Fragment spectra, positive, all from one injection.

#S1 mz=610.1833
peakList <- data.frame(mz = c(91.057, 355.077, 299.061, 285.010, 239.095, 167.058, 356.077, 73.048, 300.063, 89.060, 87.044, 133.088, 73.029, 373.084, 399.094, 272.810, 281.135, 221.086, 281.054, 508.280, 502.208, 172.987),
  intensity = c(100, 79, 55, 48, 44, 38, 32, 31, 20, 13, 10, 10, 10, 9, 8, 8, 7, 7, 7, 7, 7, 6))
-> Likely siloxane background ion. tR 7 s.

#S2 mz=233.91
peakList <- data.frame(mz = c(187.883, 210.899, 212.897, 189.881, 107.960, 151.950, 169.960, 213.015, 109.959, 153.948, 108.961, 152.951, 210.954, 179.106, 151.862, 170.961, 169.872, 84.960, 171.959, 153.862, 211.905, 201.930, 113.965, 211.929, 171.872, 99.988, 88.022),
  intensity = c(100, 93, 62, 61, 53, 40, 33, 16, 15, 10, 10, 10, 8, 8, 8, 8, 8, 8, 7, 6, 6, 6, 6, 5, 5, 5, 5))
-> Likely inorganic or metal-containing ion. tR 7 s.

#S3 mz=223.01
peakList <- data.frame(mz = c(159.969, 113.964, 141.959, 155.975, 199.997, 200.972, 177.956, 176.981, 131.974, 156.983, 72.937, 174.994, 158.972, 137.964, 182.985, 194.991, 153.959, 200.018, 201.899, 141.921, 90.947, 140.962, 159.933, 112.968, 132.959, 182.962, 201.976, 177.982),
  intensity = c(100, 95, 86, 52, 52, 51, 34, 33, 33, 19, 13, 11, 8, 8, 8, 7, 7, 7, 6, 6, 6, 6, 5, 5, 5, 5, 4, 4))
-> Likely inorganic or metal-containing ion. tR 8 s.

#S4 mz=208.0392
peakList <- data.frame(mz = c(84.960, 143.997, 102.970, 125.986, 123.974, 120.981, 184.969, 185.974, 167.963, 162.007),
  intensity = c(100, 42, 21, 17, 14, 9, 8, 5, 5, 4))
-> Likely calcium adduct ion: CaC7H10N3O2+. tR 9 s.

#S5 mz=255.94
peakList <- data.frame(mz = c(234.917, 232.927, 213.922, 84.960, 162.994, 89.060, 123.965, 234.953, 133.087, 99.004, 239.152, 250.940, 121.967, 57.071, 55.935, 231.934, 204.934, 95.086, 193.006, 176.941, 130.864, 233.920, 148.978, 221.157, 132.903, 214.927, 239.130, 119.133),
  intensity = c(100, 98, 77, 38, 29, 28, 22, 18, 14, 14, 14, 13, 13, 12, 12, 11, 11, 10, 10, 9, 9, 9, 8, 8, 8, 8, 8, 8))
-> Likely inorganic or metal-containing ion. tR 9 s.

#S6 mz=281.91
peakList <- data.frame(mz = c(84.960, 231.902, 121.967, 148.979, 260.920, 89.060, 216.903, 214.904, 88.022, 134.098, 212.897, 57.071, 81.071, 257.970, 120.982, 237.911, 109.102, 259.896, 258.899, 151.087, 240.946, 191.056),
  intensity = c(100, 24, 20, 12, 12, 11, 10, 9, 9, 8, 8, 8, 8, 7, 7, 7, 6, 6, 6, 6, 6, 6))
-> Likely inorganic or metal-containing ion. tR 11 s.

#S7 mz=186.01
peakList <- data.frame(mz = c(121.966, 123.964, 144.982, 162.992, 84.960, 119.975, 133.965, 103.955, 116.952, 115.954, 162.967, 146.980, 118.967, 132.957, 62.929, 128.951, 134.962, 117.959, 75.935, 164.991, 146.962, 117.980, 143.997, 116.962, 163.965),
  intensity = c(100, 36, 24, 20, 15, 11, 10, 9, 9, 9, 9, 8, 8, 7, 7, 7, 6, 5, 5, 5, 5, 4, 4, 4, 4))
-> Likely inorganic or metal-containing ion. tR 15 s.

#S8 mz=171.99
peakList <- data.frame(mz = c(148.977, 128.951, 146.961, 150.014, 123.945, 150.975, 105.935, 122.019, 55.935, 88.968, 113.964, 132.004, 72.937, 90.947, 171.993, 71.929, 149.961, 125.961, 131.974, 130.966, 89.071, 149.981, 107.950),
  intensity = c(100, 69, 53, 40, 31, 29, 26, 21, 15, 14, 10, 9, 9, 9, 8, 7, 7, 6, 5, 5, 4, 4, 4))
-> Likely inorganic or metal-containing ion. tR 16 s.

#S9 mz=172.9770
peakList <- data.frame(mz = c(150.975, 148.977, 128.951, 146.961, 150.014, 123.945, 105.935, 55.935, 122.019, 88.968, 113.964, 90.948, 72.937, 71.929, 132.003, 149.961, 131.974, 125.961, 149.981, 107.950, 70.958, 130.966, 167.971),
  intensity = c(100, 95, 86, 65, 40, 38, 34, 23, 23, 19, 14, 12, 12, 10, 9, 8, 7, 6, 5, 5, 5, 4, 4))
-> Likely inorganic or metal-containing ion. tR 17 s.

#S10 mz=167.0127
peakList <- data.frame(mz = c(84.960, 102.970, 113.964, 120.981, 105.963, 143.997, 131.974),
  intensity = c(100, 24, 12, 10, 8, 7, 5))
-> Likely inorganic or metal-containing ion. tR 17 s.

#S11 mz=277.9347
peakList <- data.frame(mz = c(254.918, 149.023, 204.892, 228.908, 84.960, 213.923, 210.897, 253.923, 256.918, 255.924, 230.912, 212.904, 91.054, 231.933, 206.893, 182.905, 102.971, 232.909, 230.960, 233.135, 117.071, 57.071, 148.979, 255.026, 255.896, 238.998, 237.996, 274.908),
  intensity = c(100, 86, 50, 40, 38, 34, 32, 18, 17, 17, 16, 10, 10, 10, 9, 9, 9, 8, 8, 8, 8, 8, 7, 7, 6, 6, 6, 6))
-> Likely inorganic or metal-containing ion. tR 17 s.

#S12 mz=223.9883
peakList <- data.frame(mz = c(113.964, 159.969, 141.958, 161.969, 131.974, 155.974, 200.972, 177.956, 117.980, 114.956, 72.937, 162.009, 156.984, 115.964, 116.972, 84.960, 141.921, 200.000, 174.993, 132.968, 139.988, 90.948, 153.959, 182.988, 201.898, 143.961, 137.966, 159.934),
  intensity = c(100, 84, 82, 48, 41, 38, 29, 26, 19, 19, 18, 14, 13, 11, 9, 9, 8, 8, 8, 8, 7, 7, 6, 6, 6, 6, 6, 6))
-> Likely inorganic or metal-containing ion. tR 18 s.

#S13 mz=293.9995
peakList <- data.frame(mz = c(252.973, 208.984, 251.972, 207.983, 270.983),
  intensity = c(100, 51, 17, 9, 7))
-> Likely inorganic or metal-containing ion. tR 18 s.

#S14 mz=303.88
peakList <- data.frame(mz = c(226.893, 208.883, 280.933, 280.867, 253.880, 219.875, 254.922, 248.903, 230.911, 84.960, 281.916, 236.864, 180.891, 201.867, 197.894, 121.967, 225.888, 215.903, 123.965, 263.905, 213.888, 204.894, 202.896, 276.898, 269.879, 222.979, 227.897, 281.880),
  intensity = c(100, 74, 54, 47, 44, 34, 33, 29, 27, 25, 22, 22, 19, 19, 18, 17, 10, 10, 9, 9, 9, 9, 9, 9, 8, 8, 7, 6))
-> Likely inorganic or metal-containing ion. This scan alone may not settle the call. tR 18 s.

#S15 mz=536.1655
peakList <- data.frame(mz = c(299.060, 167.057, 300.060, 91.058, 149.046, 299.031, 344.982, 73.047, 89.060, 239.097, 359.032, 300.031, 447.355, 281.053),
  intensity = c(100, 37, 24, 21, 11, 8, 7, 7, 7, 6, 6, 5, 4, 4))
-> Likely siloxane background ion. tR 18 s.

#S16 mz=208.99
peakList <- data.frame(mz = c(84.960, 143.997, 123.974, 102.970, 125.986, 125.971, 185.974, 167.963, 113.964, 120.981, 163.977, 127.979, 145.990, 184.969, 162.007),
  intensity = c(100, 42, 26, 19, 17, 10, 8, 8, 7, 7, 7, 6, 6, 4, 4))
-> Likely inorganic or metal-containing ion. tR 19 s.

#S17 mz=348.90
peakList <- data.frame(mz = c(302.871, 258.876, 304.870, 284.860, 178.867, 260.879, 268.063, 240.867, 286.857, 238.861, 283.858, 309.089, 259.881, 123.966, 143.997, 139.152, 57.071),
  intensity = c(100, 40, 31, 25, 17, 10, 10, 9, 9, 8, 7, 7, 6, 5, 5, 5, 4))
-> Likely inorganic or metal-containing ion. tR 21 s.

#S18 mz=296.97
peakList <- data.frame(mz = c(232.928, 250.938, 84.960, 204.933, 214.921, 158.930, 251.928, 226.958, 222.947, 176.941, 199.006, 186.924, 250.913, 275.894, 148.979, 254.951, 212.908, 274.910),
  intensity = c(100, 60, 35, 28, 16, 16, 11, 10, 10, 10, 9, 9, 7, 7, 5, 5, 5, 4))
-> Likely inorganic or metal-containing ion. tR 22 s.

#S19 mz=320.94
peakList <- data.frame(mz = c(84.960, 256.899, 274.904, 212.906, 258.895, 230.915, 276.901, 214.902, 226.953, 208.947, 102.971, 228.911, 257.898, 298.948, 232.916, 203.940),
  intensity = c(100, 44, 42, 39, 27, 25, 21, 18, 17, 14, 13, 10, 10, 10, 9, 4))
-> Likely inorganic or metal-containing ion. tR 23 s.

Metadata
Acquired on: Q Exactive
Preparation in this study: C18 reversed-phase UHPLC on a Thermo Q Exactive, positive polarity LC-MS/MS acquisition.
Method: C18 RP-UHPLC, positive mode, Q Exactive
Run type: pooled QC
Project: ONR HumanStudy
Keywords: Sleep
Accession: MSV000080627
